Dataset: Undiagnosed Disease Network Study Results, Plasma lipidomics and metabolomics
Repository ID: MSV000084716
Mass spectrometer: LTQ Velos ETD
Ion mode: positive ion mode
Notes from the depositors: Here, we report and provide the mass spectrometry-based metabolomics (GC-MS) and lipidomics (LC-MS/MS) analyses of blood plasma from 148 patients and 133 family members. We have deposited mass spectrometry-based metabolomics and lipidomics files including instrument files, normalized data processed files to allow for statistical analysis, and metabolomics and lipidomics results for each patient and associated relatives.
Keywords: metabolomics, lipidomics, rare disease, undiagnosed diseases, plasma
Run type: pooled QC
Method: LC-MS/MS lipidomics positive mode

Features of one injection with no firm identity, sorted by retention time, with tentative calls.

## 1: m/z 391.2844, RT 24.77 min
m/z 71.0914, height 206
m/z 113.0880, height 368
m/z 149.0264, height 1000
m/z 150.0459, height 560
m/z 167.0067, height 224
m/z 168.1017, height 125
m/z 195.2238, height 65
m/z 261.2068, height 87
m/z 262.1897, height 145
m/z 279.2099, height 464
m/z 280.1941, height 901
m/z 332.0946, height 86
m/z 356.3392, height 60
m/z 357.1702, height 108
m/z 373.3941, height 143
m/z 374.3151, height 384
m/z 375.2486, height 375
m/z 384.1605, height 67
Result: Fragment formulas: 279.2099 C21H27+, 261.2068 C14H29O4+. Best ion formula, uncertain: C24H39O4+. Much of the strong signal is not assigned to this ion.

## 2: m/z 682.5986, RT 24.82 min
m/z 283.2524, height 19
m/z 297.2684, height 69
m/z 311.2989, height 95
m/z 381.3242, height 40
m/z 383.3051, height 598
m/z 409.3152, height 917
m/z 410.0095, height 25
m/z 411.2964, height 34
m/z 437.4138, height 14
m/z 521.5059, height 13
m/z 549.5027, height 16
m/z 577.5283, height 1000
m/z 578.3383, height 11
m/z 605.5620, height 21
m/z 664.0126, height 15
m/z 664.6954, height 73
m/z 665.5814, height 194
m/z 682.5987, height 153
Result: Composition C41H80NO6+; not identified further. This scan alone may not settle the call.

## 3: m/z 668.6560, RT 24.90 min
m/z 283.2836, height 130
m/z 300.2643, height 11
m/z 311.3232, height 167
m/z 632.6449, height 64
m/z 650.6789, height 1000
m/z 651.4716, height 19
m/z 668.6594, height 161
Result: Composition C42H86NO4+; not identified further. This scan alone may not settle the call. Much of the strong signal is not assigned to this ion.
